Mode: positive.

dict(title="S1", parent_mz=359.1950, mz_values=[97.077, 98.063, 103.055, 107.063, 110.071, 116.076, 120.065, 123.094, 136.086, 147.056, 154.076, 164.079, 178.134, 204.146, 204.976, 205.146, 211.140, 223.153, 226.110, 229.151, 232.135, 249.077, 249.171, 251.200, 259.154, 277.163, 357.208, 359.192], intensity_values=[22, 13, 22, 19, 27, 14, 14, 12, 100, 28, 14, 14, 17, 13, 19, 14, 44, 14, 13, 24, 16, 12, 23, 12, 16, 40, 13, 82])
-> Fragments with one fitting formula: 123.094 C7H11N2+, 120.065 C4H10NO3+, 97.077 C5H9N2+. No confident formula. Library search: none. tR 299 s.

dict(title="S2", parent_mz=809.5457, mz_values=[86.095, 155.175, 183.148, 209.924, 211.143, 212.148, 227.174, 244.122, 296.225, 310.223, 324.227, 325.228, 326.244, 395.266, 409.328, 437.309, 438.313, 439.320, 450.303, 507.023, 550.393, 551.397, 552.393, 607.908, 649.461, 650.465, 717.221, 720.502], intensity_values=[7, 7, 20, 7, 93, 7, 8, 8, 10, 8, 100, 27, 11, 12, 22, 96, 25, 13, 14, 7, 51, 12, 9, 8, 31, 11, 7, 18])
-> Fragments with one fitting formula: 86.095 C5H12N+. No confident formula. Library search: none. tR 359 s.

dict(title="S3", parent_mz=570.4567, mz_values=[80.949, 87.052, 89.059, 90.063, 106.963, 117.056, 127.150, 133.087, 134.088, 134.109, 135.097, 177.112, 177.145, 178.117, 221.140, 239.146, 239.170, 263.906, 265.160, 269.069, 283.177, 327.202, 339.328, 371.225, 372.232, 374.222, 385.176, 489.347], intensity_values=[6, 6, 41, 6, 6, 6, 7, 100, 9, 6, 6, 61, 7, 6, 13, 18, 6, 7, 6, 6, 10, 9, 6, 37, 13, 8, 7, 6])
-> C29H64NO9+; most likely C29H60O9 as [M+NH4]+. No structure assigned. Likely class: Organooxygen compounds. A better scan would help confirm this. (p = 0.90). tR 492 s.
Candidates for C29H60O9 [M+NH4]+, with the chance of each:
  CCCCCCCCCCCC(C)OCCOCCOCCOCCOCCOCCOCCOCCO: 23%
  CCCCCCCCCCCCCOCCOCCOCCOCCOCCOCCOCCOCCO: 13%
  CCCCCCCCCCC(CC)OCCOCCOCCOCCOCCOCCOCCOCCO (in silico): 3%
  CCCCCCC(CCCCCC)OCCOCCOCCOCCOCCOCCOCCOCCO (in silico): 3%
  other: 58%
Peak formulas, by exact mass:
  371.225 C16H35O9+
  327.202 C14H31O8+
  283.177 C12H27O7+
  239.146 C17H19O+
  221.140 C10H21O5+
  177.112 C8H17O4+
  133.087 C6H13O3+
  127.150 C9H19+
  117.056 C5H9O3+
  89.059 C4H9O2+

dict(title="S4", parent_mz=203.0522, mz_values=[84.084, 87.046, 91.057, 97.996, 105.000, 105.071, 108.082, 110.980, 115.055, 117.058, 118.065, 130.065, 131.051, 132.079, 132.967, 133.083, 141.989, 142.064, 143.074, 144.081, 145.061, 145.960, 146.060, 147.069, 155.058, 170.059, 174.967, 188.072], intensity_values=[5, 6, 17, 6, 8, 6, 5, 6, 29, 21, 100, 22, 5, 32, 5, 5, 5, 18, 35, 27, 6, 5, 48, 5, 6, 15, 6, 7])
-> Fragments with one fitting formula: 87.046 C4H7O2+. No confident formula. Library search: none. tR 72 s.

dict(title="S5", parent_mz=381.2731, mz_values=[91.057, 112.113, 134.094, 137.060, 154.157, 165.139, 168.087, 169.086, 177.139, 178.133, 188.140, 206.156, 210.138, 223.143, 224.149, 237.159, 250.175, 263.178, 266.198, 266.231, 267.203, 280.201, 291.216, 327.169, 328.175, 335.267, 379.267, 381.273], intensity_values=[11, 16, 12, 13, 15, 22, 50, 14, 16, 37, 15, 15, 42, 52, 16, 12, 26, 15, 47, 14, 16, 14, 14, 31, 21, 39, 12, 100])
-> Precursor loses CH2O2 to 335.267. Fragments with one fitting formula: 112.113 C7H14N+. No confident formula. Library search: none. tR 348 s.

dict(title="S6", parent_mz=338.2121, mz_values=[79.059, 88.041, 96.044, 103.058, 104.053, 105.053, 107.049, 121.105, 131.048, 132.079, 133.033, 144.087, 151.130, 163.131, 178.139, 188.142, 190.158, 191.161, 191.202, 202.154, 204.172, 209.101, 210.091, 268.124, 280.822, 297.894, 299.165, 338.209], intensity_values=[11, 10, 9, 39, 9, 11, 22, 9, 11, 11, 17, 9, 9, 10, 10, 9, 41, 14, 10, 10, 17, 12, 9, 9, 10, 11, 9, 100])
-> Fragments with one fitting formula: 105.053 C4H9O3+, 88.041 C3H6NO2+. No confident formula. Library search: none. tR 365 s.

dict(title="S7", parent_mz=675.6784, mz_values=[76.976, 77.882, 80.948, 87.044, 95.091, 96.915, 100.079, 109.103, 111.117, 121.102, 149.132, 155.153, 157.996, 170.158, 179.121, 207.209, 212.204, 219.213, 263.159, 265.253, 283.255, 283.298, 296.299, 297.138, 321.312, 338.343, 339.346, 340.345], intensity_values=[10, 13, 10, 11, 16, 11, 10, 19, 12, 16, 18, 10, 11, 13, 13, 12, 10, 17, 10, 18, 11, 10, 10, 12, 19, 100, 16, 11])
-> A weak lead: FA 22:1 amide, C22H43NO, [2M+H]+. Another ion of the same compound would help confirm this. (p = 0.76). tR 545 s.
Peak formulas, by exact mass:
  338.343 C22H44NO+
  296.299 C19H38NO+
  283.298 C19H39O+
  265.253 C18H33O+
  219.213 C16H27+
  212.204 C13H26NO+
  207.209 C15H27+
  155.153 C9H19N2+
  149.132 C11H17+
  121.102 C9H13+
  111.117 C8H15+
  109.103 C8H13+
  87.044 C4H7O2+

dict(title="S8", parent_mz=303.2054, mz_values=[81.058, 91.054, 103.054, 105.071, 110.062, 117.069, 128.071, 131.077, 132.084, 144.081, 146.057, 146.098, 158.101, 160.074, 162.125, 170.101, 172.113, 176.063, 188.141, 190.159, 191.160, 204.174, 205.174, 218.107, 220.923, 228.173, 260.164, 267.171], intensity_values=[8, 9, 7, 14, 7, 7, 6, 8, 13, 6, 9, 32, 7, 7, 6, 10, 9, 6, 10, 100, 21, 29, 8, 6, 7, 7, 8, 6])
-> Fragments with one fitting formula: 110.062 C6H8NO+. Formula candidates: C18H27N2O2+ (65% of fragment height). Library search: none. tR 355 s.

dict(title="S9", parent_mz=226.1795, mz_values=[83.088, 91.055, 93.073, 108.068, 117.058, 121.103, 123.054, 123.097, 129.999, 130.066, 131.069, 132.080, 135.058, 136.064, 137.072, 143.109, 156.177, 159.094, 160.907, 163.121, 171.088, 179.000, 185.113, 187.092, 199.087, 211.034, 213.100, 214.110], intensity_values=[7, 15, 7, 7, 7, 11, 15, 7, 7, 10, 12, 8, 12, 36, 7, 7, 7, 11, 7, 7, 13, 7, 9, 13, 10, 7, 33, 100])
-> No confident formula. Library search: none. tR 345 s.

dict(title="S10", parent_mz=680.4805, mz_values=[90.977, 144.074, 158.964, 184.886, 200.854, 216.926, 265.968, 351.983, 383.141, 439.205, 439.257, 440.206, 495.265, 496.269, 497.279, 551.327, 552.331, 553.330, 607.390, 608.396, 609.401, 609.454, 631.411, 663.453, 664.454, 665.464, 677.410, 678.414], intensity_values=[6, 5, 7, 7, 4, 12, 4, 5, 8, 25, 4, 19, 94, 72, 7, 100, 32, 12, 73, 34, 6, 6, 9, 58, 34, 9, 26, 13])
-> Best ion formula, uncertain: C42H67NO4P+. Likely class: Organic phosphoric acids and derivatives. (p = 0.86). tR 596 s.
Peak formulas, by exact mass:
  664.454 C41H63NO4P+
  663.453 C42H64O4P+
  607.390 C38H56O4P+
  551.327 C34H48O4P+
  497.279 C30H42O4P+
  496.269 C29H39NO4P+
  495.265 C30H40O4P+
  439.205 C26H32O4P+
  383.141 C22H24O4P+

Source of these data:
Instrument: maxis
Preparation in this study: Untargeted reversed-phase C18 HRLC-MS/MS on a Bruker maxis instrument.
Study design: Untargeted metabolomics of two growth media, cation-adjusted Mueller-Hinton broth and RPMI, each with or without Staphylococcus aureus. The design compares culture against medium-only controls in each medium.
Sample: medium: RPMI; run type: medium control
Study: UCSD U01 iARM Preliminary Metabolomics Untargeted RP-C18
Tags: UCSD U01
Accession: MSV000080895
